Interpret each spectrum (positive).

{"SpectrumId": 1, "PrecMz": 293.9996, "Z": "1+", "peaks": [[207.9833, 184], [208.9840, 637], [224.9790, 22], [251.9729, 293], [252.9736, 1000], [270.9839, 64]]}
Reads as inorganic or metal-containing ion. RT 3.7 min.

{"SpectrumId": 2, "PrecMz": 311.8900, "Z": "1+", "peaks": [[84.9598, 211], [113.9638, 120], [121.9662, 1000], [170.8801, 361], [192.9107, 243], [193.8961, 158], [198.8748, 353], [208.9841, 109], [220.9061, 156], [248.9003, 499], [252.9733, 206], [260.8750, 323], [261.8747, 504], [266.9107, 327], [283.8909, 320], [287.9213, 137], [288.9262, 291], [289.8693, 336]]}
Reads as inorganic or metal-containing ion. RT 3.7 min.

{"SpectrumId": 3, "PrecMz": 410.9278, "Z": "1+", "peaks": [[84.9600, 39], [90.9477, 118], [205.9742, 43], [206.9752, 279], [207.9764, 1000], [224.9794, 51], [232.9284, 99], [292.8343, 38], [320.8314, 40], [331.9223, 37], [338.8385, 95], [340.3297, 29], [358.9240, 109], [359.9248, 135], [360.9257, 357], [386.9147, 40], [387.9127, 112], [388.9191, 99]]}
Reads as inorganic or metal-containing ion. RT 3.7 min.

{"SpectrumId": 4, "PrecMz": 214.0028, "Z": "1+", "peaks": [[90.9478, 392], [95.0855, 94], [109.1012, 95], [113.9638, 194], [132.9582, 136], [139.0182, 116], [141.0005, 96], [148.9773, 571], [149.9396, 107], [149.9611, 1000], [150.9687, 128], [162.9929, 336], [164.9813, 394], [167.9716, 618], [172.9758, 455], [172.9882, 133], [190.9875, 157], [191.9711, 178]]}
Reads as inorganic or metal-containing ion. RT 3.8 min.

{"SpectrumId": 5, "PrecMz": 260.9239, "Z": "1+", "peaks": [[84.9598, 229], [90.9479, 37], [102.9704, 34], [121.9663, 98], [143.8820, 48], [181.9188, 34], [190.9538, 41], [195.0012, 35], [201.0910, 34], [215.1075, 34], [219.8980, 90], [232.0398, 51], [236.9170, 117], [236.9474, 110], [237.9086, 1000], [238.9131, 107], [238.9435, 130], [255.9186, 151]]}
Reads as inorganic or metal-containing ion. A better scan would help confirm this. RT 3.8 min.

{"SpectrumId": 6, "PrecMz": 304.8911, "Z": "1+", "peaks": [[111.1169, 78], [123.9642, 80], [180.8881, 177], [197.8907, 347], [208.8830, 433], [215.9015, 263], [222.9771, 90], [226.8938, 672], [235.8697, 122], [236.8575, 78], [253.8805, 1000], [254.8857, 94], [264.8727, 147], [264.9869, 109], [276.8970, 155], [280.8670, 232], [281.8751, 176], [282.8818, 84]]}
Reads as inorganic or metal-containing ion. RT 3.8 min.

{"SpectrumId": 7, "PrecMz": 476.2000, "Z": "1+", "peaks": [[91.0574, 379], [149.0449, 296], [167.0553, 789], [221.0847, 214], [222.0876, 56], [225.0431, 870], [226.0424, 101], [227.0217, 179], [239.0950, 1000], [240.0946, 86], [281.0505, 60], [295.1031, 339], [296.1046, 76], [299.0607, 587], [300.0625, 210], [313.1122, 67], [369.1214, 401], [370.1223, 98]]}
Reads as siloxane background ion. RT 3.8 min.

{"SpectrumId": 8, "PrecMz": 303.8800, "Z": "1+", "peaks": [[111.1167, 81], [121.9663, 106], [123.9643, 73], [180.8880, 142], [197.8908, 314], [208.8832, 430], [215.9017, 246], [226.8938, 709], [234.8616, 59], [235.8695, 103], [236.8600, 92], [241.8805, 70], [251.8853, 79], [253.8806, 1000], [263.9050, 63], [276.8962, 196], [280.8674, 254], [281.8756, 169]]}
Reads as inorganic or metal-containing ion. RT 3.9 min.

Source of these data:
Mass spectrometer: Q Exactive
This injection: run type: blank
Study: ONR RatStudy
